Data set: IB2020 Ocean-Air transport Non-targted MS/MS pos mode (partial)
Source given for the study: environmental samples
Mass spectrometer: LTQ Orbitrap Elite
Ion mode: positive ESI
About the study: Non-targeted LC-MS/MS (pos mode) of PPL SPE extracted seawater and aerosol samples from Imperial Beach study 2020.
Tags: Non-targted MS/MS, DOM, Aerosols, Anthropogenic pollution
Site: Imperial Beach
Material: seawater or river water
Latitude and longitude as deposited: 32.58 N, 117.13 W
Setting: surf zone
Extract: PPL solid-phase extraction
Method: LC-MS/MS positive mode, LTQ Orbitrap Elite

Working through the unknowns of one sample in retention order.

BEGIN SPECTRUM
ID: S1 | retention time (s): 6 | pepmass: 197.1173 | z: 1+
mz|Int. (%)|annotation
197.1162|100|C11H17O3+ precursor
179.1060|53|C11H15O2+ (loss of H2O)
135.1160|24|C10H15+ (loss of CH2O3)
151.0753|16|C9H11O2+ (loss of C2H6O)
123.0796|11|C8H11O+ (loss of C3H6O2)
137.0586|10|C8H9O2+ (loss of C3H8O)
179.0695|9|
151.1111|9|C10H15O+ (loss of CH2O2)
161.0956|9|C11H13O+ (loss of 2 H2O)
169.1002|8|
END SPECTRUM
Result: Tentatively Loliolide, CC1(C)CC(O)CC2(C)OC(=O)C=C12 (C11H16O3, [M+H]+). Confidence 0.60.
Ranked candidates for C11H16O3 [M+H]+: 60% Loliolide, CC1(C)CC(O)CC2(C)OC(=O)C=C12 | 40% something else

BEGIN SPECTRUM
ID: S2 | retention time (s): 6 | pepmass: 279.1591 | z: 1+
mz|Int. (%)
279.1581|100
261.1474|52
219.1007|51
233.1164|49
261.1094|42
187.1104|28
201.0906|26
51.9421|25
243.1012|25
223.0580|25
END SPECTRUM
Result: Ion C16H23O4+, likely [M+H]+ of C16H22O4; structure open.

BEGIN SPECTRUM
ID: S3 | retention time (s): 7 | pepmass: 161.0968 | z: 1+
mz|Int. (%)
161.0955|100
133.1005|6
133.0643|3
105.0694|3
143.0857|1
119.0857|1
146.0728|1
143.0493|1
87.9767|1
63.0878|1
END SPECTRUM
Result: Mass differences fit H2O to 143.0857, CO to 133.1005, C2H4 to 133.0643, C2H2O to 119.0857. Small ions: 133.1005 C10H13+, 105.0694 C8H9+.

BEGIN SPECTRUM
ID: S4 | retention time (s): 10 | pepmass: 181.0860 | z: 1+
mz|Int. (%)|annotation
181.0862|100|C10H13O3+ precursor
135.0797|17|C9H11O+ (loss of CH2O2)
163.0742|16|C10H11O2+ (loss of H2O)
153.0539|14|C8H9O3+ (loss of C2H4)
121.0647|10|C8H9O+ (loss of C2H4O2)
163.1124|10|
139.0754|10|C8H11O2+ (loss of C2H2O)
107.0857|9|C8H11+ (loss of C2H2O3)
153.0907|9|C9H13O2+ (loss of CO)
135.0439|7|C8H7O2+ (loss of C2H6O)
END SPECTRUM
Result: Ion C10H13O3+, likely [M+H]+ of C10H12O3; structure open. Confidence 0.83.
Ranked candidates for C10H12O3 [M+H]+: 11% COc1ccc(CCC(=O)O)cc1 | 89% something else

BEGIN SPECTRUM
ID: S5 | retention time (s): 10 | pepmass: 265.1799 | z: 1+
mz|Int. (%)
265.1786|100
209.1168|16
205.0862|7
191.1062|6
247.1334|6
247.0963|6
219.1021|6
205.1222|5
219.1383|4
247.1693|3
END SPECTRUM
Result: Ion formula probably C16H25O3+. A better scan would help confirm this.

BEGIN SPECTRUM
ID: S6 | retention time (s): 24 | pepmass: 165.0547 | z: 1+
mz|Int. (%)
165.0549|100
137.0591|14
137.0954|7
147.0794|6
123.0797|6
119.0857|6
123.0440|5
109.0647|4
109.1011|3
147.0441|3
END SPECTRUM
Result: Ion formula probably C9H9O3+.

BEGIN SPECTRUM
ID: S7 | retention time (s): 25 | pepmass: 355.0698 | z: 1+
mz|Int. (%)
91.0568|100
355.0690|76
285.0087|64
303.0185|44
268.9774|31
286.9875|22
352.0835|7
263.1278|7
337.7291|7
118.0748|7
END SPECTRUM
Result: Likely siloxane background ion. A better scan would help confirm this. Confidence 0.93.

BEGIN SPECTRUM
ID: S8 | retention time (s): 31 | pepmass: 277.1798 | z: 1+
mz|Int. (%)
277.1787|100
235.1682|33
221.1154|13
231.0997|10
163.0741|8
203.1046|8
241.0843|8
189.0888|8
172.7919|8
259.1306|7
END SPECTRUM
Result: Composition C17H25O3+; not identified further.

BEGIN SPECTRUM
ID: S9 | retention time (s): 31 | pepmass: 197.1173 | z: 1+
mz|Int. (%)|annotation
197.1165|100|C11H17O3+ precursor
179.1058|51|C11H15O2+ (loss of H2O)
135.1157|22|C10H15+ (loss of CH2O3)
151.0749|15|C9H11O2+ (loss of C2H6O)
133.1013|11|C10H13+ (loss of CH2O2 + H2O)
161.0958|9|C11H13O+ (loss of 2 H2O)
137.0596|9|C8H9O2+ (loss of C3H8O)
179.0694|9|
151.1113|8|C10H15O+ (loss of CH2O2)
187.0538|7|
END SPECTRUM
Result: Tentatively Loliolide, CC1(C)CC(O)CC2(C)OC(=O)C=C12 (C11H16O3, [M+H]+). Confidence 0.59.
Ranked candidates for C11H16O3 [M+H]+: 59% Loliolide, CC1(C)CC(O)CC2(C)OC(=O)C=C12 | 41% something else

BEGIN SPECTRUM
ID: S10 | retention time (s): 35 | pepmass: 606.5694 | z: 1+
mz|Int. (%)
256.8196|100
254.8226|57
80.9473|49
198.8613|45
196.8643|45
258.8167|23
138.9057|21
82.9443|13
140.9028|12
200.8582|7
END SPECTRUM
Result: Likely inorganic or metal-containing ion. Confidence 0.80.

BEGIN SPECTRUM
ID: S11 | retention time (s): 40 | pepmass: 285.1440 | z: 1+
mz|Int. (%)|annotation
285.1442|100|C13H21N2O5+ precursor
270.1198|9|C12H18N2O5+•
239.1023|5|C11H15N2O4+ (loss of C2H6O)
267.0989|4|
267.1328|4|C13H19N2O4+ (loss of H2O)
164.9196|4|
239.1381|3|C12H19N2O3+ (loss of CH2O2)
225.1245|2|
257.1151|2|
211.1086|2|
END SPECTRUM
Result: Tentatively Palythene, CC=CNC1=C(OC)C(=NCC(=O)O)CC(O)(CO)C1 (C13H20N2O5, [M+H]+). Class: Carboxylic acids and derivatives. A better scan would help confirm this. Confidence 0.70.
Ranked candidates for C13H20N2O5 [M+H]+: 70% Palythene, CC=CNC1=C(OC)C(=NCC(=O)O)CC(O)(CO)C1 | 30% something else

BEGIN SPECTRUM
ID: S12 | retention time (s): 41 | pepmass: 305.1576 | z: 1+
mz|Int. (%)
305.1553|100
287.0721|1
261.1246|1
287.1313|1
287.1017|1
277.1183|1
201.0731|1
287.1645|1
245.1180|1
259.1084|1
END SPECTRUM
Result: Ion formula probably C12H26NaO7+. This ion alone may not settle the call.

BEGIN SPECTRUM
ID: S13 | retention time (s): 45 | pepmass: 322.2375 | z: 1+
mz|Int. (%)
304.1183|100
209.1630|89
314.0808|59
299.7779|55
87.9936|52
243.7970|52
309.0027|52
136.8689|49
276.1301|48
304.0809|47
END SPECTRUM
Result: Ion formula probably C19H32NO3+.

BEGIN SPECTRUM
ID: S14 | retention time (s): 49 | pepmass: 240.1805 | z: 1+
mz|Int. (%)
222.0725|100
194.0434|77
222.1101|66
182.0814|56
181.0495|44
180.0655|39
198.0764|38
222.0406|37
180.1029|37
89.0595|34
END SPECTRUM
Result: Composition C10H26NO5+; not identified further. A better scan would help confirm this.

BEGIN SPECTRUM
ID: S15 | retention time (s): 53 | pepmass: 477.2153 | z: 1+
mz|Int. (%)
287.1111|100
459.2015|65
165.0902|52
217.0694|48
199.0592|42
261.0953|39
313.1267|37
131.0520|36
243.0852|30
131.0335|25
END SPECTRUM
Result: Small ions: 131.0335 C5H7O4+. Ranked ion formulas (unconfirmed): C22H37O9S+, score 0.19.

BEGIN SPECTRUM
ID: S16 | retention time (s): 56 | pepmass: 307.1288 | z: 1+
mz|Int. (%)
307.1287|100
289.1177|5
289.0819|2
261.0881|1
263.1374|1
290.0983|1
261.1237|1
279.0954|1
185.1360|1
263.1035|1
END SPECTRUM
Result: Composition C15H19N2O5+; not identified further.

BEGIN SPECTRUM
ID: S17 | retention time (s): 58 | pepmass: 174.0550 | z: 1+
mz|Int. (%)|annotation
174.0547|100|C10H8NO2+ precursor
146.0592|1|C9H8NO+ (loss of CO)
146.0957|1|
END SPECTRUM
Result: Ion formula probably C10H8NO2+. A better scan would help confirm this. Confidence 0.77.

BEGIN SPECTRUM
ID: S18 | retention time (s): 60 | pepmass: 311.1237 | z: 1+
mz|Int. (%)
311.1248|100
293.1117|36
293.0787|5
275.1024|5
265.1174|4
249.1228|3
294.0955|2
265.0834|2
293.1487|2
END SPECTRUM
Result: Mass differences fit H2O to 293.1117, 2 H2O to 275.1024, CH2O2 to 265.1174. Ranked ion formulas (unconfirmed): C14H19N2O6+, score 0.91. If right, neutral C14H18N2O6, [M+H]+. Under C14H19N2O6+: fragment formulas: 294.0955 C14H16NO6+, 293.1117 C14H17N2O5+, 275.1024 C14H15N2O4+, 265.1174 C13H17N2O4+, 249.1228 C13H17N2O3+.

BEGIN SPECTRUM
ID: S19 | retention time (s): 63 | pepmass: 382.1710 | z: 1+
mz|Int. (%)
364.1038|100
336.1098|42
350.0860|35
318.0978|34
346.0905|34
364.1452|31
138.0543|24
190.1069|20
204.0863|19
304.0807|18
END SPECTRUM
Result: Ion formula probably C15H28NO10+.

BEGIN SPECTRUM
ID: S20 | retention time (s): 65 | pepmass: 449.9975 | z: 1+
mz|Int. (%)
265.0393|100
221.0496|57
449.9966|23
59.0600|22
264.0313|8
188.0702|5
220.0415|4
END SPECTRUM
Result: Small ions: 59.0600 C2H7N2+. Ranked ion formulas (unconfirmed): C18H13ClN3O5S2+, score 0.08.

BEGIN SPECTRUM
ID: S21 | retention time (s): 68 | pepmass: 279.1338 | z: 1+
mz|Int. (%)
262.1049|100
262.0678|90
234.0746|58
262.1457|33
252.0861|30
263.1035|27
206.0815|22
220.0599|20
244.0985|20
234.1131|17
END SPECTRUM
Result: Mass differences fit C2H7N to 234.0746, C3H9N to 220.0599.

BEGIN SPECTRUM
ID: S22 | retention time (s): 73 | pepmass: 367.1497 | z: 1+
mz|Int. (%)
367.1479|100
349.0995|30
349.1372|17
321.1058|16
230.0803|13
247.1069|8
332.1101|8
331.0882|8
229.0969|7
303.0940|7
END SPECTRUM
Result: Composition C17H23N2O7+; not identified further.

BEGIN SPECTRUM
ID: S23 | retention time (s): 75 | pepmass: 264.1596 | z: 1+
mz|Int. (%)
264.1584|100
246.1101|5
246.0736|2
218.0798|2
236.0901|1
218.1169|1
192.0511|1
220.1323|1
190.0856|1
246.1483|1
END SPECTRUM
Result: Composition C15H22NO3+; not identified further. A better scan would help confirm this.

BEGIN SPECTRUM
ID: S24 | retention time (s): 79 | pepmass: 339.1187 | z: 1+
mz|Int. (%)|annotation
339.1172|100|C15H19N2O7+ precursor
321.1070|47|C15H17N2O6+ (loss of H2O)
293.1121|13|C14H17N2O5+ (loss of CH2O2)
321.1438|10|
275.1023|6|C14H15N2O4+ (loss of CH2O2 + H2O)
303.0977|6|
277.1189|6|
279.0979|5|
322.0907|4|C15H16NO7+ (loss of NH3)
321.0711|4|
END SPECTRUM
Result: Ion C15H19N2O7+, likely [M+H]+ of C15H18N2O7; structure open. Confidence 0.85.

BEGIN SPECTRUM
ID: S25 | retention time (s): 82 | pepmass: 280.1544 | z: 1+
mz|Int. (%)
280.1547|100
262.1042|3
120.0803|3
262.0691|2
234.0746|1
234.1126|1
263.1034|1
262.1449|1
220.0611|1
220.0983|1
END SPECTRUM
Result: Ion formula probably C15H22NO4+. A better scan would help confirm this.

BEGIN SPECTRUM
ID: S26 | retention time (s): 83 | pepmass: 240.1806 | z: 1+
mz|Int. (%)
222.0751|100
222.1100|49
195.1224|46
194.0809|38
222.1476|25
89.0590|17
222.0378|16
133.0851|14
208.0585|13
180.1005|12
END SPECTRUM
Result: Ion formula probably C10H26NO5+.

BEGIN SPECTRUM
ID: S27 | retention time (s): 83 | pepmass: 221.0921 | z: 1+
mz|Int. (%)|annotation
175.0860|100|C10H11N2O+ (loss of CH2O2)
221.0915|39|C11H13N2O3+ precursor
158.0595|8|C10H8NO+ (loss of CH5NO2)
165.0541|8|C9H9O3+ (loss of C2H4N2)
179.1060|7|
130.0646|5|C9H8N+ (loss of C2H5NO3)
END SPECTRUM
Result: Tentatively Oxindolylalanine, NC(CC1C(=O)Nc2ccccc21)C(=O)O (C11H12N2O3, [M+H]+). Confidence 0.63.
Ranked candidates for C11H12N2O3 [M+H]+: 63% Oxindolylalanine, NC(CC1C(=O)Nc2ccccc21)C(=O)O | 4% O=C(O)C1CC2c3ccccc3NOC2N1 | 4% 2-(3-amino-2-oxo-3,4-dihydro-1H-quinolin-4-yl)acetic acid, NC1C(=O)Nc2ccccc2C1CC(=O)O | 3% O=C(O)C1CC2(O)c3ccccc3NC2N1 | 26% something else

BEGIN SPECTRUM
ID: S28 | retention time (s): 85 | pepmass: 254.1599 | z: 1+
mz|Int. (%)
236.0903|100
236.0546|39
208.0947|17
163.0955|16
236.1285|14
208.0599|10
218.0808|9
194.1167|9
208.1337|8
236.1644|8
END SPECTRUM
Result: Composition C10H24NO6+; not identified further. A better scan would help confirm this.

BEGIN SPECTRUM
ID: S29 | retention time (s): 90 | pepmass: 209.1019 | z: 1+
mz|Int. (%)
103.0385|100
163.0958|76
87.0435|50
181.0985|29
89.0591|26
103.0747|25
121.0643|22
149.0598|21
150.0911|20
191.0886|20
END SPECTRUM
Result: Mass differences fit CH2O2 to 163.0958. Ranked ion formulas (unconfirmed): C8H17O6+, score 0.92. If right, neutral C8H16O6, [M+H]+. Under C8H17O6+: fragments: 163.0958 C7H15O4+, 103.0747 C5H11O2+, 103.0385 C4H7O3+, 89.0591 C4H9O2+, 87.0435 C4H7O2+.

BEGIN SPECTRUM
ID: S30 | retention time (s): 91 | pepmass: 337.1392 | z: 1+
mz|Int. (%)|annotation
337.1385|100|C16H21N2O6+ precursor
319.1274|21|C16H19N2O5+ (loss of H2O)
319.0905|10|
291.0983|6|
291.1312|5|
301.1165|4|C16H17N2O4+ (loss of 2 H2O)
320.1121|3|C16H18NO6+ (loss of NH3)
277.1196|2|
273.0855|2|C14H13N2O4+ (loss of C2H8O2)
275.1013|2|C14H15N2O4+ (loss of C2H6O2)
END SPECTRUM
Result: Ion formula probably C16H21N2O6+. Confidence 0.85.

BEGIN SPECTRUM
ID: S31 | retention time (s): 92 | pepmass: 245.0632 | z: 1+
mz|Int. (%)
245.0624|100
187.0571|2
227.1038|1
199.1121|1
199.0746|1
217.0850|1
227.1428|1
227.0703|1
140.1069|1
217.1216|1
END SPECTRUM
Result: Ion formula probably C8H14NaO7+.

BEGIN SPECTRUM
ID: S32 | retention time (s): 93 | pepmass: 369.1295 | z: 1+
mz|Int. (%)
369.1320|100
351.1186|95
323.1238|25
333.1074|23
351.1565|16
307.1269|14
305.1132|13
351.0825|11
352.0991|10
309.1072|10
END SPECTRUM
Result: Mass differences fit H2O to 351.1186, 2 H2O to 333.1074, CH2O2 to 323.1238, CH2O2 + H2O to 305.1132. Ranked ion formulas (unconfirmed): C17H25N2O3S2+, score 0.34.

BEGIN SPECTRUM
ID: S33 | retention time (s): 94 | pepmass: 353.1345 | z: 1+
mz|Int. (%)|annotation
353.1339|100|C16H21N2O7+ precursor
335.1233|38|C16H19N2O6+ (loss of H2O)
307.1286|11|
317.1121|10|C16H17N2O5+ (loss of 2 H2O)
335.0861|10|
307.0930|8|
291.1352|6|
336.1056|6|C16H18NO7+ (loss of NH3)
293.1112|6|C14H17N2O5+ (loss of C2H4O2)
308.1115|5|C15H18NO6+ (loss of CH3NO)
END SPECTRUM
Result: Ion formula probably C16H21N2O7+. A better scan would help confirm this. Confidence 0.87.

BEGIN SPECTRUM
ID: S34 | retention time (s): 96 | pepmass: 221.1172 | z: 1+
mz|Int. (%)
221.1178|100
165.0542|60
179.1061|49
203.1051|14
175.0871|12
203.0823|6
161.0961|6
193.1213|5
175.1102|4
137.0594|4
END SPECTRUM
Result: Mass differences fit H2O to 203.1051, C2H2O to 179.1061, C4H8 to 165.0542. Ranked ion formulas (unconfirmed): C13H17O3+, score 0.95. Under C13H17O3+: fragment formulas: 203.1051 C13H15O2+, 193.1213 C12H17O2+, 179.1061 C11H15O2+, 175.1102 C12H15O+, 165.0542 C9H9O3+, 161.0961 C11H13O+, 137.0594 C8H9O2+.
